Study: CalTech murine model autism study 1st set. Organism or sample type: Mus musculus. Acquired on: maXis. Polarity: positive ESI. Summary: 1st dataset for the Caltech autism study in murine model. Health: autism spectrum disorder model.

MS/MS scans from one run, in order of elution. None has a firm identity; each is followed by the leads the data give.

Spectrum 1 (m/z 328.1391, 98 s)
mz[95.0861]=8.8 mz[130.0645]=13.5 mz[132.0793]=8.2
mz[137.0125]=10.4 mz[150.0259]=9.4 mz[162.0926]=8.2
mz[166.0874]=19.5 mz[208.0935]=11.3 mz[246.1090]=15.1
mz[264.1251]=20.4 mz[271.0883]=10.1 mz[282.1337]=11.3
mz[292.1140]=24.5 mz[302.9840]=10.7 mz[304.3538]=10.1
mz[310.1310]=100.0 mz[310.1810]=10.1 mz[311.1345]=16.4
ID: Likely formula C15H21NO7 ([M+H]+, ion C15H22NO7+).

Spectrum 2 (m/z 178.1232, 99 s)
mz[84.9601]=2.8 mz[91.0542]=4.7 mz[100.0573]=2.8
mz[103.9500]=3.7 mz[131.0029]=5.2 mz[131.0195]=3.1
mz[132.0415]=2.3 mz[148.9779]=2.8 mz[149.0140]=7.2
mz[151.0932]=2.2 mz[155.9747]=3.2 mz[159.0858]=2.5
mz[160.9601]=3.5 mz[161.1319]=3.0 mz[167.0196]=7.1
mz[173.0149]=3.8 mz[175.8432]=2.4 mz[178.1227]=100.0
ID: Composition C11H16NO+; not identified further. A better scan would help confirm this.

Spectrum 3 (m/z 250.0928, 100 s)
mz[119.0371]=6.4 mz[120.0414]=4.3 mz[136.0616]=100.0 [C5H6N5+]
mz[137.0676]=13.4 mz[138.0681]=3.1 mz[162.9711]=3.3
mz[167.1451]=4.3 mz[180.9856]=6.5 mz[208.9431]=4.0
mz[226.1530]=4.4 mz[229.1005]=3.2 mz[231.0482]=3.6
mz[232.0820]=3.9 mz[234.9230]=3.7 mz[250.0940]=80.8 [precursor]
ID: Likely formula C10H11N5O3 ([M+H]+, ion C10H12N5O3+). A better scan would help confirm this. (p = 0.78).
Chance of each structure for C10H11N5O3 [M+H]+: Nc1ncnc2c1ncn2C1OC(CO)C=C1O 9%; Nc1ncnc2c1ncn2C1C=C(O)C(CO)O1 (in silico) 5%; Nc1ncnc2c1ncn2C1OC(CO)C2OC21 3%; not listed 83%

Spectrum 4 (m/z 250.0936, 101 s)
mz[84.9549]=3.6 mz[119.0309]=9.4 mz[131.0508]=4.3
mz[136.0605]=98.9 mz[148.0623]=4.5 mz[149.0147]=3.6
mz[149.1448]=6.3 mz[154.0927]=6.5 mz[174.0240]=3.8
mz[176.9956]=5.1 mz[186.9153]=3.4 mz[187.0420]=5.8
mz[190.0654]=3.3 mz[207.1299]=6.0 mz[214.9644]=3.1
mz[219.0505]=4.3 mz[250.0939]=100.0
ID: Composition C10H12N5O3+; not identified further. A better scan would help confirm this.

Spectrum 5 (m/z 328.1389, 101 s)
mz[82.9477]=10.2 mz[84.0770]=11.3 mz[143.0612]=14.5
mz[144.0767]=8.8 mz[161.0710]=12.4 mz[198.0925]=10.2 [C13H12NO+]
mz[240.9964]=9.2 mz[250.0936]=29.3 [C9H16NO7+] mz[252.9353]=9.9
mz[255.0452]=8.1 mz[264.1188]=28.3 mz[265.1294]=15.6
mz[285.2849]=10.2 mz[292.1100]=9.5 mz[293.9368]=8.8
mz[310.1303]=100.0 [C15H20NO6+] mz[311.1154]=10.6 mz[319.9869]=11.7
ID: Ion formula probably C15H22NO7+. A better scan would help confirm this. (p = 0.81)

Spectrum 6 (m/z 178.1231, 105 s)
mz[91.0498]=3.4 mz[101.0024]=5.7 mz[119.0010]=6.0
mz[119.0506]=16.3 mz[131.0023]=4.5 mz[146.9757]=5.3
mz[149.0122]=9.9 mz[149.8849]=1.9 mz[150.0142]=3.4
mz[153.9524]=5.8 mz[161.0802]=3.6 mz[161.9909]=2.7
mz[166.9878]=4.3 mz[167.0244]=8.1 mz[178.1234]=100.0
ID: Composition C11H16NO+; not identified further. A better scan would help confirm this.

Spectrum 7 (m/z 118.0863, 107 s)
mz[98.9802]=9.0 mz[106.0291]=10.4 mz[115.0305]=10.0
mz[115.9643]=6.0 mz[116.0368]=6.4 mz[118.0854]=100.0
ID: Composition C5H12NO2+; not identified further.

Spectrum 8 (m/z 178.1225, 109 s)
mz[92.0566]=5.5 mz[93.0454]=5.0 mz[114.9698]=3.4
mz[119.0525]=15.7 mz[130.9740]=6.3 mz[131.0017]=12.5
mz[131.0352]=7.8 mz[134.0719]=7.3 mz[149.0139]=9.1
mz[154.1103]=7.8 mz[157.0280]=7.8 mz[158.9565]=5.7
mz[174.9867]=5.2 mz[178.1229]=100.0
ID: Composition C11H16NO+; not identified further. A better scan would help confirm this.

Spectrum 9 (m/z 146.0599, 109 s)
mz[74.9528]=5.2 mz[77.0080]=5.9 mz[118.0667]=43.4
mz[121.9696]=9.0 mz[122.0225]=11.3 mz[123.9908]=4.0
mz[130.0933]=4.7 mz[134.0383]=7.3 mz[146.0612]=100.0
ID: Composition C9H8NO+; not identified further. A better scan would help confirm this.

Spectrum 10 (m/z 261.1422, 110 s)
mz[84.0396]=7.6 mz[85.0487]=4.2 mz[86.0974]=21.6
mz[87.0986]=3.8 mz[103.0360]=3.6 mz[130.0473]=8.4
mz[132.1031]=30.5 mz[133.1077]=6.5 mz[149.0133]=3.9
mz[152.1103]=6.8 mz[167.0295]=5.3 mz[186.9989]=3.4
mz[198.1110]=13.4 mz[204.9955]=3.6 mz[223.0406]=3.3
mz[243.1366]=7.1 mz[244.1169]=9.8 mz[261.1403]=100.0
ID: Precursor loses NH3 to 244.1169. Small ions: 132.1031 C6H14NO2+, 86.0974 C5H12N+. Commonly read as 86.0974 (leucine or isoleucine immonium), though other structures fit.

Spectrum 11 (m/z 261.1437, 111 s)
mz[84.0449]=8.3 [C4H6NO+] mz[86.0600]=3.6 [C4H8NO+] mz[86.0961]=10.2 [C5H12N+]
mz[130.0532]=3.3 mz[132.1021]=45.3 [C6H14NO2+] mz[142.0514]=3.6
mz[160.0236]=3.1 [C5H6NO5+] mz[170.1147]=3.3 mz[172.9675]=3.4
mz[198.1127]=12.3 [C10H16NO3+] mz[214.0758]=4.9 mz[214.9979]=4.0
mz[223.0503]=6.0 mz[236.9533]=3.6 mz[243.1391]=4.9
mz[244.1198]=6.3 [C11H18NO5+] mz[252.1413]=4.2 mz[261.1437]=100.0 [precursor]
ID: Tentatively gamma-Glutamylleucine, CC(C)CC(NC(=O)CCC(N)C(=O)O)C(=O)O or a related isomer (C11H20N2O5, [M+H]+). Class: Carboxylic acids and derivatives. (p = 0.58).
Chance of each structure for C11H20N2O5 [M+H]+: gamma-Glutamylleucine, CC(C)CC(NC(=O)CCC(N)C(=O)O)C(=O)O 43%; gamma-Glu-Ile, CCC(C)C(NC(=O)CCC(N)C(=O)O)C(=O)O 17%; 2-[[(4S)-4-amino-4-carboxybutanoyl]amino]hexanoic acid, CCCCC(NC(=O)CCC(N)C(=O)O)C(=O)O 4%; Glu-Leu, CC(C)CC(NC(=O)C(N)CCC(=O)O)C(=O)O 3%; not listed 33%

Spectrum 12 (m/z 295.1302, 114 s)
mz[81.0709]=11.6 [C6H9+] mz[84.0429]=18.4 mz[85.0421]=9.2
mz[120.0801]=47.8 [C8H10N+ phenylalanine immonium] mz[123.0020]=9.9 mz[131.0485]=21.2 [C9H7O+]
mz[136.0516]=10.2 [C8H8O2+•] mz[149.0577]=9.9 mz[165.1164]=15.0
mz[166.0869]=100.0 [C9H12NO2+ from *NC(Cc1ccccc1)C(=O)O] mz[167.0912]=18.4 mz[184.0751]=9.6 [C12H10NO+]
mz[187.1005]=14.3 [C12H13NO+•] mz[202.1039]=10.2 mz[216.9995]=11.3
mz[277.1278]=14.0 mz[278.0997]=15.4 mz[295.1280]=48.1 [precursor]
ID: Likely Glutamylphenylalanine, NC(CCC(=O)NC(Cc1ccccc1)C(=O)O)C(=O)O (C14H18N2O5, [M+H]+). Class: Carboxylic acids and derivatives. (p = 0.78).
Chance of each structure for C14H18N2O5 [M+H]+: Glutamylphenylalanine, NC(CCC(=O)NC(Cc1ccccc1)C(=O)O)C(=O)O 78%; not listed 22%

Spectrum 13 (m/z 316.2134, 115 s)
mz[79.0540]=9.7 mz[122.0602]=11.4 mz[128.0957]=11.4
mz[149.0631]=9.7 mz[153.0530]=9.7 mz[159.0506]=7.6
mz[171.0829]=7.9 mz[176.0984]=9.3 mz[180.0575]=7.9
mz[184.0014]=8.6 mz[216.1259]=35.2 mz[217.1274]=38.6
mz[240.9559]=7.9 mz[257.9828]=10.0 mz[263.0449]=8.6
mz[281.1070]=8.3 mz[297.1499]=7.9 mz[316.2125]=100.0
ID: Ion formula probably C16H30NO5+. A better scan would help confirm this.

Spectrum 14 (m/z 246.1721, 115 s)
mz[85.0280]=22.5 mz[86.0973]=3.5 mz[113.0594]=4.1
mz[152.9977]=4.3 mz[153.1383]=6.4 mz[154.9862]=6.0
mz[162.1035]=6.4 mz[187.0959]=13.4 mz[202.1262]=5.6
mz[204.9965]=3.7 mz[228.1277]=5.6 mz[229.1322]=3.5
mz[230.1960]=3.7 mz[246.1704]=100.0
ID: Small ions: 153.1383 C9H17N2+, 86.0973 C5H12N+. Commonly read as 86.0973 (leucine or isoleucine immonium), though other structures fit.

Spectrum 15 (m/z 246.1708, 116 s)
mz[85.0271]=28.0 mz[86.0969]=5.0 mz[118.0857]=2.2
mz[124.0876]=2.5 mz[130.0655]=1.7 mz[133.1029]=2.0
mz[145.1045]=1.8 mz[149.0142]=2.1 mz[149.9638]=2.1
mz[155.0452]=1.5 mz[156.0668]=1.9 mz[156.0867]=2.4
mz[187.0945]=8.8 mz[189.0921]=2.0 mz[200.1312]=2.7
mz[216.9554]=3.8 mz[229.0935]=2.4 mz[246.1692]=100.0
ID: Ion formula probably C12H24NO4+.

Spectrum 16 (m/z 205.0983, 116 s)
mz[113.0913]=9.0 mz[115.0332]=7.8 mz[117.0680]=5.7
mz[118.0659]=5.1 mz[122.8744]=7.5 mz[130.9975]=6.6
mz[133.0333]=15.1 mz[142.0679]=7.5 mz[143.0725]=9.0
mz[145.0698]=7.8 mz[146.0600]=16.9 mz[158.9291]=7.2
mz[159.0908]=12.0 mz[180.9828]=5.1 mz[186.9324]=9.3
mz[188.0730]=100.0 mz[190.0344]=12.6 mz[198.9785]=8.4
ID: Likely formula C11H12N2O2 ([M+H]+, ion C11H13N2O2+).

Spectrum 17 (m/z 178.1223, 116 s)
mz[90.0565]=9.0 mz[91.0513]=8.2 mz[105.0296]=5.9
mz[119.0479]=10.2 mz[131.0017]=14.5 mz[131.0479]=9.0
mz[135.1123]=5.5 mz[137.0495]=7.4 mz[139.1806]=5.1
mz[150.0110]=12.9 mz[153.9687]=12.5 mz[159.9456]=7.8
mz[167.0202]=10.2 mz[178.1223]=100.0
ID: Ion formula probably C11H16NO+.

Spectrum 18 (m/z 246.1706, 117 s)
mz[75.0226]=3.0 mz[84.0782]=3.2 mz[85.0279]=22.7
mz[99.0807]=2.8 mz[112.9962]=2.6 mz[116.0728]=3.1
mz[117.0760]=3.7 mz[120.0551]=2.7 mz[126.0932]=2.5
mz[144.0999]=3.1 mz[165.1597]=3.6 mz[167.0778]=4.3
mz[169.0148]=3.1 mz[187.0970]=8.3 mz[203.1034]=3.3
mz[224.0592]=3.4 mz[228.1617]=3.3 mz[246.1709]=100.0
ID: Composition C12H24NO4+; not identified further.

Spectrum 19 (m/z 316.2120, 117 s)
mz[101.0233]=2.0 [C4H5O3+] mz[101.0588]=2.0 [C5H9O2+] mz[102.0904]=15.6 [C5H12NO+]
mz[104.0944]=2.1 mz[115.0390]=6.1 [C5H7O3+] mz[123.1158]=14.8 [C9H15+]
mz[128.1076]=4.6 [C7H14NO+] mz[139.0457]=2.7 mz[143.1192]=2.1
mz[149.0621]=2.2 mz[158.9319]=2.6 mz[184.1832]=2.7
mz[186.0338]=2.4 mz[219.0356]=2.0 mz[241.0354]=2.4
mz[265.1408]=2.7 mz[285.9242]=3.8 mz[316.2104]=100.0 [precursor]
ID: Ion formula probably C16H30NO5+. A better scan would help confirm this. (p = 0.72).
Chance of each structure for C16H29NO5 [M+H]+: COC(=O)CCC(=O)OCCN1C(C)(C)CC(O)CC1(C)C 32%; C=C(CC(=O)OC)OOCCN1C(C)(C)CC(O)CC1(C)C 5%; not listed 63%

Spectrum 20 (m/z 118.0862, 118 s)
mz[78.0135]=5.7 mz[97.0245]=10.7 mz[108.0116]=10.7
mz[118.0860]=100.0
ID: Composition C5H12NO2+; not identified further.

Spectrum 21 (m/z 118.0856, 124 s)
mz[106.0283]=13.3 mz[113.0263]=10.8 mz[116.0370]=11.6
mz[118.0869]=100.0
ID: Ion formula probably C5H12NO2+.

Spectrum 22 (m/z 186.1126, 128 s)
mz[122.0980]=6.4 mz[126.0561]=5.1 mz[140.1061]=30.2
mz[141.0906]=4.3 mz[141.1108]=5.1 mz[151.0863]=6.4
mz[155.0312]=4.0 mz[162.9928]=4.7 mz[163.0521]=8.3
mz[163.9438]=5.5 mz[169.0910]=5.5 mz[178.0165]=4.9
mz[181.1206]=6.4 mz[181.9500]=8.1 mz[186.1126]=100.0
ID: Likely formula C9H15NO3 ([M+H]+, ion C9H16NO3+).

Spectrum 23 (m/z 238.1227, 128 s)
mz[97.0272]=2.1 mz[177.0060]=4.9 mz[177.0327]=2.4
mz[191.0740]=4.4 [C14H9N+•] mz[194.0958]=20.0 [C14H12N+] mz[196.0869]=8.4 [C14H12O+•]
mz[209.0021]=3.3 mz[210.0814]=3.1 mz[223.1192]=2.8
mz[228.1124]=5.1 mz[238.1235]=100.0 [precursor]
ID: Ion formula probably C16H16NO+. (p = 0.73)

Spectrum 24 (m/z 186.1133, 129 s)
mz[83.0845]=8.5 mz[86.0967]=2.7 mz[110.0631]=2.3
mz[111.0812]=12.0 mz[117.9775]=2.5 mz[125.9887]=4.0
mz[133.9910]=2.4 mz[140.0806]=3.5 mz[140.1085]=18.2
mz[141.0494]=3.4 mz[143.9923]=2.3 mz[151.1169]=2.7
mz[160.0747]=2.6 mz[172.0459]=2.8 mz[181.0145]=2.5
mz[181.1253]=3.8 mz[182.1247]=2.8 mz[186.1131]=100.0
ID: Likely formula C9H15NO3 ([M+H]+, ion C9H16NO3+).

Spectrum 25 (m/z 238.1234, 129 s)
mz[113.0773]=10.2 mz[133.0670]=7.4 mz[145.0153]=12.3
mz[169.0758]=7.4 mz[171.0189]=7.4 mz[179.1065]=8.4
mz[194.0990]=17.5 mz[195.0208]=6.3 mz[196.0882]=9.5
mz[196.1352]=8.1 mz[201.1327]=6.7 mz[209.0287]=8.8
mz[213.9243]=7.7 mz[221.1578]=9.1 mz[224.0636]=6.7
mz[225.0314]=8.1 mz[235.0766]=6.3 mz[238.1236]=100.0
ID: Ion formula probably C16H16NO+. A better scan would help confirm this.
